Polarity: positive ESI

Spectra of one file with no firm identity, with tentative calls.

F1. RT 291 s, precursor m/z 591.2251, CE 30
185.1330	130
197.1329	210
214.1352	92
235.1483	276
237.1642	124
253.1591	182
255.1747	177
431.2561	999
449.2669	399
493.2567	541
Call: Best ion formula, uncertain: C28H40NaO10S+.

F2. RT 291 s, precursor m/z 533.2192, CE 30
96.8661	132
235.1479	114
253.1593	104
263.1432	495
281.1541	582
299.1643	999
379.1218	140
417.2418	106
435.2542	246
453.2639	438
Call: Best ion formula, uncertain: C28H37O8S+. A better scan would help confirm this.

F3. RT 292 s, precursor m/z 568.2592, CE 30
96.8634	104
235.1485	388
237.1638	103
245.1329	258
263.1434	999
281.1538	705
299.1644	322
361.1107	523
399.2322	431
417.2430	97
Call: Ion C28H42NO9S+, likely [M+NH4]+ of C28H38O9S; structure open.

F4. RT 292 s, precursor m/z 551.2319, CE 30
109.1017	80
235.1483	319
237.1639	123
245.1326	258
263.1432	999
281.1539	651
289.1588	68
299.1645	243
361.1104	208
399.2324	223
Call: Best ion formula, uncertain: C28H39O9S+.

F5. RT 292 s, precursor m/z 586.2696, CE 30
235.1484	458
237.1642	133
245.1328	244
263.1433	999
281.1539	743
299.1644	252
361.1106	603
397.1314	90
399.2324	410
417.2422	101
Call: Best ion formula, uncertain: C28H44NO10S+. This ion alone may not settle the call.

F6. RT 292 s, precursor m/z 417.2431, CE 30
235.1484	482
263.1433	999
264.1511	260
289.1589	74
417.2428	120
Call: Best ion formula, uncertain: C28H33O3+.

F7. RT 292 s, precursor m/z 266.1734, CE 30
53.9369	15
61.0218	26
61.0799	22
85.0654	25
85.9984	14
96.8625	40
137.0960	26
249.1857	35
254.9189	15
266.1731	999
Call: Ion formula C13H25NNaO3+; adduct and structure open. This ion alone may not settle the call.

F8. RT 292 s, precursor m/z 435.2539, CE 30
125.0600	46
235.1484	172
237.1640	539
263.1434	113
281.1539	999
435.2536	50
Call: Ion formula C28H35O4+; adduct and structure open.

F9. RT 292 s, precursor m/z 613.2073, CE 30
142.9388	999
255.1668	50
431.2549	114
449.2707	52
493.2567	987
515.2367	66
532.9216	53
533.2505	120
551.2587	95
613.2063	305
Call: Best ion formula, uncertain: C26H34N6NaO8S+. (p = 0.51).
Candidates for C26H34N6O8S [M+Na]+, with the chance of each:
CC1CN(C(C)COS(=O)(=O)O)C(=O)CCCn2cc(nn2)COC1CN(C)C(=O)c1cc(-c2ccccc2)on1 (in silico) (19%)
not listed (81%)
Assigned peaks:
m/z 431.2549 C23H32N6NaO+
m/z 493.2567 C24H34N6NaO4+
m/z 533.2505 C26H34N6NaO5+ (loss of SO3)
m/z 613.2063 precursor

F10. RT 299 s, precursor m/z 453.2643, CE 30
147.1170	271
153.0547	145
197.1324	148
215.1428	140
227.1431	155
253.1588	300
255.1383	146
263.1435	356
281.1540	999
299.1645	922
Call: Best ion formula, uncertain: C28H37O5+. (p = 0.83).
Candidates, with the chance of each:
Withanone, CC1=C(C)C(=O)OC(C(C)C2(O)CCC3C4C5OC5C5(O)CC=CC(=O)C5(C)C4CCC32C)C1 as [M+H-H2O]+ (30%)
CC1=C(C)C(=O)OC(C(C)C2CC=C3C4CC5OC56C(O)C=CC(=O)C6(C)C4CCC32C)C1 as [M+H]+ (14%)
CC1=C(C)C(=O)OC(C(C)C2(O)CCC3C4CC=C5CC=CC(=O)C5(C)C4CC(=O)C32C)C1 as [M+H]+ (3%)
not listed (53%)
Assigned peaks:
m/z 147.1170 C11H15+
m/z 153.0547 C8H9O3+
m/z 263.1435 C19H19O+
m/z 281.1540 C19H21O2+

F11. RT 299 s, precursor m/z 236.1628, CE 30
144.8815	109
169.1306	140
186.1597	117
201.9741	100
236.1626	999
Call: Ion formula C12H23NNaO2+; adduct and structure open. This ion alone may not settle the call.

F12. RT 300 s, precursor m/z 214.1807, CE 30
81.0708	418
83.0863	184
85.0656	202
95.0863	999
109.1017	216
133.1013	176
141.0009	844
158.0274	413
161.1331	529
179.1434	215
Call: Ion C12H24NO2+, likely [M+NH4]+ of C12H20O2; structure open. (p = 0.88).
Assigned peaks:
m/z 81.0708 C6H9+
m/z 83.0863 C6H11+
m/z 85.0656 C5H9O+
m/z 95.0863 C7H11+
m/z 109.1017 C8H13+
m/z 133.1013 C10H13+ (loss of C2H11NO2)
m/z 161.1331 C12H17+ (loss of 2 H2O + NH3)
m/z 179.1434 C12H19O+ (loss of H2O + NH3)

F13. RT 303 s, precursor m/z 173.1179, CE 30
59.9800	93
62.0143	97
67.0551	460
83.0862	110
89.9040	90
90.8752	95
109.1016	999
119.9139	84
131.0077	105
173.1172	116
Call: Ion C9H17O3+, likely [M+H]+ of C9H16O3; structure open. (p = 0.81).
Assigned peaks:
m/z 67.0551 C5H7+
m/z 83.0862 C6H11+ (loss of C3H6O3)
m/z 109.1016 C8H13+ (loss of CH2O2 + H2O)
m/z 173.1172 precursor

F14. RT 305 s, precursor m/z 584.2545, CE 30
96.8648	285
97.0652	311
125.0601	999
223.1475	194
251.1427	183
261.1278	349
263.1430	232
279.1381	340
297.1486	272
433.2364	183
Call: Best ion formula, uncertain: C28H42NO10S+.

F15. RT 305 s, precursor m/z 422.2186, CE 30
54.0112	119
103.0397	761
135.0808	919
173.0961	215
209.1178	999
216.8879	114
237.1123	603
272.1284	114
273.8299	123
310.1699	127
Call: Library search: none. No confident formula. Low-mass fragments fit 135.0808 C9H11O+, 103.0397 C4H7O3+.

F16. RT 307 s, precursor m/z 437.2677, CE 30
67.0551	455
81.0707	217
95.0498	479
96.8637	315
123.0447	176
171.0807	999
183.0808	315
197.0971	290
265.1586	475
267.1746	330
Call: Ion C28H37O4+, likely [M+H]+ of C28H36O4; structure open. (p = 0.72).
Candidates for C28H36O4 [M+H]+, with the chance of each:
CC1=C(CO)C(=O)OC(C(C)C2CCC3C4C=CC5=CC=CC(=O)C5(C)C4CCC23C)C1 (18%)
CC1=C(CO)C(=O)OC(C(C)C2CCC3C4C=CC5=CC(=O)C=CC5(C)C4CCC23C)C1 (in silico) (7%)
not listed (75%)
Assigned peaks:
m/z 67.0551 C5H7+
m/z 81.0707 C6H9+
m/z 95.0498 C6H7O+
m/z 123.0447 C7H7O2+
m/z 171.0807 C12H11O+
m/z 183.0808 C13H11O+
m/z 197.0971 C14H13O+

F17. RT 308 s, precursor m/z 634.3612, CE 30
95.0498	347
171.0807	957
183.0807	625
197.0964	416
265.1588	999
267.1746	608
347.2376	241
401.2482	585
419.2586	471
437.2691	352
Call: Best ion formula, uncertain: C34H52NO10+.

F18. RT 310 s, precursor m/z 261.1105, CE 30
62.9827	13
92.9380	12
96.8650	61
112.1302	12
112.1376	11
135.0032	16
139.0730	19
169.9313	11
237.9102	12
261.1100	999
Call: Ion formula C13H18NaO4+; adduct and structure open. This ion alone may not settle the call.

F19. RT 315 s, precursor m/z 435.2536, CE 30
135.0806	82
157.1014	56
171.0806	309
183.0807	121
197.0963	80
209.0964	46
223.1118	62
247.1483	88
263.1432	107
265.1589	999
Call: Ion formula C28H35O4+; adduct and structure open.

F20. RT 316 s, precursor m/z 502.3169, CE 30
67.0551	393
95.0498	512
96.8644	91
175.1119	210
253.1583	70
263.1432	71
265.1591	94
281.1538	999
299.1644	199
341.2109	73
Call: Best ion formula, uncertain: C29H44NO6+.

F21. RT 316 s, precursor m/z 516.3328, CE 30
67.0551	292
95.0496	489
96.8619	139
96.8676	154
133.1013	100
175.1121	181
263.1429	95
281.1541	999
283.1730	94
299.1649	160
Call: Best ion formula, uncertain: C30H46NO6+. (p = 0.79).
Assigned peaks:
m/z 67.0551 C5H7+
m/z 95.0496 C6H7O+
m/z 133.1013 C10H13+
m/z 175.1121 C12H15O+
m/z 281.1541 C19H21O2+
m/z 299.1649 C19H23O3+

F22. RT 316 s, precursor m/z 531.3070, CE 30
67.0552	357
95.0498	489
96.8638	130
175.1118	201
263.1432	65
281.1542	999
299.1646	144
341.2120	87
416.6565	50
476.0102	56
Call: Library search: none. No confident formula. Low-mass fragments fit 95.0498 C6H7O+, 67.0552 C5H7+.

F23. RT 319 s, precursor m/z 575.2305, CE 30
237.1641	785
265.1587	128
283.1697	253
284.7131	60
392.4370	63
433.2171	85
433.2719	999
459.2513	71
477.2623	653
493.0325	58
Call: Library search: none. Candidate ion formulas, none certain: C29H34F3N4O3S+ (63% of fragment height).

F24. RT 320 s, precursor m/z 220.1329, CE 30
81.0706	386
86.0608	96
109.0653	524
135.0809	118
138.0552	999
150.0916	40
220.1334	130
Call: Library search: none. Candidate ion formulas, none certain: C13H18NO2+ (76% of fragment height). Low-mass fragments fit 135.0809 C9H11O+, 109.0653 C7H9O+, 86.0608 C4H8NO+, 81.0706 C6H9+.

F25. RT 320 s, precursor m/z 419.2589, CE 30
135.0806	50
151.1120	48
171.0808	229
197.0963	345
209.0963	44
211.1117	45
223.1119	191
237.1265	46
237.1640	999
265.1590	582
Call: Best ion formula, uncertain: C28H35O3+. (p = 0.57).
Candidates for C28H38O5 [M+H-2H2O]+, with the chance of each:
withanolide B, CC1=C(C)C(=O)OC(C(C)C2CCC3C4C5OC5C5(O)CC=CC(=O)C5(C)C4CCC23C)C1 (22%)
not listed (78%)
Assigned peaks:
m/z 135.0806 C9H11O+
m/z 151.1120 C10H15O+
m/z 171.0808 C12H11O+
m/z 197.0963 C14H13O+
m/z 209.0963 C15H13O+
m/z 237.1640 C18H21+

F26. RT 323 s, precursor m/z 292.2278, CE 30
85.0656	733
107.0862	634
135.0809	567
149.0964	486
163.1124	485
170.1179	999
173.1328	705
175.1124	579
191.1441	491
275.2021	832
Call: A weak lead: FA 18:4;O amide, C18H29NO2, [M+H]+. (p = 0.73).
Assigned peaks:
m/z 85.0656 C5H9O+
m/z 107.0862 C8H11+
m/z 135.0809 C9H11O+
m/z 149.0964 C10H13O+
m/z 163.1124 C11H15O+
m/z 170.1179 C9H16NO2+
m/z 173.1328 C13H17+
m/z 175.1124 C12H15O+
m/z 191.1441 C13H19O+
m/z 275.2021 C18H27O2+ (loss of NH3)

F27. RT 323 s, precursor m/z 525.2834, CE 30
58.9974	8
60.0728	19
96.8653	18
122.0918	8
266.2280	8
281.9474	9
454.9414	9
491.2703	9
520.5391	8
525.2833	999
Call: Best ion formula, uncertain: C29H42NaO7+. This ion alone may not settle the call.

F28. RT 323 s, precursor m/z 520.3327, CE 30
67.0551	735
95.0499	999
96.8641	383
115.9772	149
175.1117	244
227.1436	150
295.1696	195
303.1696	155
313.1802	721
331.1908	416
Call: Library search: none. No confident formula. Low-mass fragments fit 95.0499 C6H7O+, 67.0551 C5H7+.

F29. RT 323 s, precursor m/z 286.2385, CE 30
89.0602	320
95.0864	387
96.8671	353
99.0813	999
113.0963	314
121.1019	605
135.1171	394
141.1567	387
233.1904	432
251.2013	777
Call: A weak lead: FA 16:2;O, C16H28O3, [M+NH4]+. (p = 0.64).
Assigned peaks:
m/z 95.0864 C7H11+
m/z 99.0813 C6H11O+
m/z 113.0963 C7H13O+
m/z 121.1019 C9H13+
m/z 135.1171 C10H15+
m/z 233.1904 C16H25O+ (loss of 2 H2O + NH3)
m/z 251.2013 C16H27O2+ (loss of H2O + NH3)

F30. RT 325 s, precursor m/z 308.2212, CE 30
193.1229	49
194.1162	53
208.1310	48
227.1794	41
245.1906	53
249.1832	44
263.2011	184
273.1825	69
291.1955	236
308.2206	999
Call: Ion formula C16H31NNaO3+; adduct and structure open. This ion alone may not settle the call.

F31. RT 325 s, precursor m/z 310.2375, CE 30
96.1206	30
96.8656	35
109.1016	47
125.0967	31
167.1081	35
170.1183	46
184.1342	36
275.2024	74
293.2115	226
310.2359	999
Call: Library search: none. No confident formula. Losses from the precursor: NH3 to 293.2115. Low-mass fragments fit 170.1183 C9H16NO2+, 167.1081 C10H15O2+, 125.0967 C8H13O+, 109.1016 C8H13+.

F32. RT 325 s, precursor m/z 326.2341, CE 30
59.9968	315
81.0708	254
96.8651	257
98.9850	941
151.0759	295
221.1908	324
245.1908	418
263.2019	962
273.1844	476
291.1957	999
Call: Best ion formula, uncertain: C18H32NO4+. (p = 0.57).
Assigned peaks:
m/z 81.0708 C6H9+
m/z 151.0759 C9H11O2+
m/z 221.1908 C15H25O+
m/z 245.1908 C17H25O+ (loss of CH7NO3)
m/z 263.2019 C17H27O2+ (loss of CH5NO2)

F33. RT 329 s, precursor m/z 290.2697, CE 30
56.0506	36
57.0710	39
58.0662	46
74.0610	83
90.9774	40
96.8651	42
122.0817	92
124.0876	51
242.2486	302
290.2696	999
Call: Best ion formula, uncertain: C16H36NO3+. (p = 0.86).
Candidates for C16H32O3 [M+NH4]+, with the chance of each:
16-hydroxypalmitic acid, O=C(O)CCCCCCCCCCCCCCCO (10%)
not listed (90%)
Assigned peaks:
m/z 56.0506 C3H6N+
m/z 57.0710 C4H9+
m/z 58.0662 C3H8N+
m/z 74.0610 C3H8NO+
m/z 122.0817 C4H12NO3+
m/z 242.2486 C15H32NO+ (loss of CH4O2)
m/z 290.2696 precursor

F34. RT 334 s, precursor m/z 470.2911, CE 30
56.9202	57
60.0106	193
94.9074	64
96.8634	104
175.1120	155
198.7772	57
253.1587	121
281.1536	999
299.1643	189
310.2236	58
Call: Best ion formula, uncertain: C28H40NO5+.
